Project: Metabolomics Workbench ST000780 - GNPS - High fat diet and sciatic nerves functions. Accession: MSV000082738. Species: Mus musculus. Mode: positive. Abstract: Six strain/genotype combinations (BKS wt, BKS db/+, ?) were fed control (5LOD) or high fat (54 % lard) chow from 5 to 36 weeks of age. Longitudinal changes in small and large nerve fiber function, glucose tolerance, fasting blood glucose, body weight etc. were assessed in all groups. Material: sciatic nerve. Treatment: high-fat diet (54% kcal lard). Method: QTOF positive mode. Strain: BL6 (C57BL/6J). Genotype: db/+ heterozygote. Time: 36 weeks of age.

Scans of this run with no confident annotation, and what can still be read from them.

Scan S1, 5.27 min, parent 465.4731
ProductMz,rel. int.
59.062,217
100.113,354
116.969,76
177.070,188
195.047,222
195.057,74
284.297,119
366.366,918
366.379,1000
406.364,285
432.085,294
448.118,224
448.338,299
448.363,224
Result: Tentative composition C30H61N2O+. This scan alone may not settle the call.

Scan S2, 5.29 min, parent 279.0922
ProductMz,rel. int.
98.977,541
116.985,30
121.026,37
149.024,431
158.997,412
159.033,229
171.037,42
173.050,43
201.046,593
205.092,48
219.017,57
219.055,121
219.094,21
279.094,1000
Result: [M+H]+ of C18H15OP: Triphenylphosphine oxide, O=P(c1ccccc1)(c1ccccc1)c1ccccc1, or an isomer much like it. Some main peaks are unassigned, so the spectrum may be mixed.

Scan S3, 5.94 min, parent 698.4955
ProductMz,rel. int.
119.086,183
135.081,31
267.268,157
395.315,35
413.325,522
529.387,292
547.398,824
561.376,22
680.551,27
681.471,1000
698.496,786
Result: Tentative composition C42H68NO7+. (p = 0.64).
Peak formulas, by exact mass: 698.496 precursor | 681.471 C42H65O7+ (NH3 lost) | 547.398 C33H55O6+ | 529.387 C33H53O5+ | 413.325 C24H45O5+ | 267.268 C18H35O+ | 119.086 C9H11+
Structure candidates for C42H64O7 [M+NH4]+, most likely first: CCCCCCCCCCCCCCCCCC(=O)OCC(O)C1OC(c2ccc(C)c(C)c2)OC2COC(c3ccc(C)c(C)c3)OC21: 0.23 | other: 0.77

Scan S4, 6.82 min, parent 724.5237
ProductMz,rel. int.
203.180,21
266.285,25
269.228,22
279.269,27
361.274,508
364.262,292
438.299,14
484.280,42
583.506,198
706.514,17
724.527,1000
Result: Tentatively the lipid PE O-36:5 (C41H74NO7P, [M+H]+). (p = 0.59).
Peak formulas, by exact mass: 724.527 precursor | 583.506 C39H67O3+ | 484.280 C25H43NO6P+ | 361.274 C23H37O3+ | 279.269 C19H35O+ | 269.228 C20H29+ | 266.285 C18H36N+ | 203.180 C15H23+

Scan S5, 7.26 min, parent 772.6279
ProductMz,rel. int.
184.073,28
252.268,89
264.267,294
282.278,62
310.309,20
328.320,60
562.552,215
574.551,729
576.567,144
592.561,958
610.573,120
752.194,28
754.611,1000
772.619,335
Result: Composition C44H86NO9+; not identified further. (p = 1.00).
Peak formulas, by exact mass: 610.573 C42H74O2+• | 592.561 C42H72O+• | 576.567 C42H72+• | 574.551 C42H70+• | 562.552 C37H72NO2+ | 328.320 C20H42NO2+ | 282.278 C18H36NO+ | 264.267 C18H34N+ | 252.268 C17H34N+

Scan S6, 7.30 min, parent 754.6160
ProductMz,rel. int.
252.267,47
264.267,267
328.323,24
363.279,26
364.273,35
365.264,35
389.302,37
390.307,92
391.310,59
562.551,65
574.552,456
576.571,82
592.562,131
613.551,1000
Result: Tentative composition C44H84NO8+. This ion alone may not settle the call.

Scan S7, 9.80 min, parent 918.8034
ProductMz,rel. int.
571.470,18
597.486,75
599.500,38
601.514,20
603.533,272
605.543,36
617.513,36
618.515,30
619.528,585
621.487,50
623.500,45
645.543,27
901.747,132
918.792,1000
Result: Tentative composition C57H108NO7+.
Peak formulas, by exact mass: 645.543 C41H73O5+ | 619.528 C39H71O5+ | 617.513 C39H69O5+ | 603.533 C39H71O4+

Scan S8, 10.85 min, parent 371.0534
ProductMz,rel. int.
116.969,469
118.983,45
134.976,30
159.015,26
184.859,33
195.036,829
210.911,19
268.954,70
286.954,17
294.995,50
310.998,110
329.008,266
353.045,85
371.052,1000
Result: Likely metal adduct ion. (p = 0.78)

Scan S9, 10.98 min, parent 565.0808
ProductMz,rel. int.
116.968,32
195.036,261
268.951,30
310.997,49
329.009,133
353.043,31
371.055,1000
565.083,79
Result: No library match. Candidate ion formulas, none certain: C27H22N2O8PS+ (score 0.13, explains 100%).

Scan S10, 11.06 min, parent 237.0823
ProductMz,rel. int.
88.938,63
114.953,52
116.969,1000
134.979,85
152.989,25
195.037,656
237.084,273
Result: Reads as calcium adduct ion (CaC8H21O3S+). (p = 0.93)

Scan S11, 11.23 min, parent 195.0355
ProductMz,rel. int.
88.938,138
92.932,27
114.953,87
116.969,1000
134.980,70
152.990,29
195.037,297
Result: Likely inorganic or metal-containing ion. (p = 0.80)

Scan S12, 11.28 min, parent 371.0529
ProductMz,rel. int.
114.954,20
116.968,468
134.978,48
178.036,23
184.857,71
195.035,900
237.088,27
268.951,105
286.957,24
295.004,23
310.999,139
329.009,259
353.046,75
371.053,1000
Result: Likely metal adduct ion. (p = 0.78)

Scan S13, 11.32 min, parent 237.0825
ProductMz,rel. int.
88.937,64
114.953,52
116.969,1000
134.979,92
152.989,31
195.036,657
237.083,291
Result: Reads as calcium adduct ion (CaC8H21O3S+). (p = 0.93)

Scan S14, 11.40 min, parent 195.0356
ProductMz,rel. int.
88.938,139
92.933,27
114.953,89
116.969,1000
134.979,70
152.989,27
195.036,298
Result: Likely inorganic or metal-containing ion. (p = 0.80)

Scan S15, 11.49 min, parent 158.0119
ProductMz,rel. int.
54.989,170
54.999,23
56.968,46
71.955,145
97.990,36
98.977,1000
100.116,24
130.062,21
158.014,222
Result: Likely inorganic or metal-containing ion. (p = 0.80)
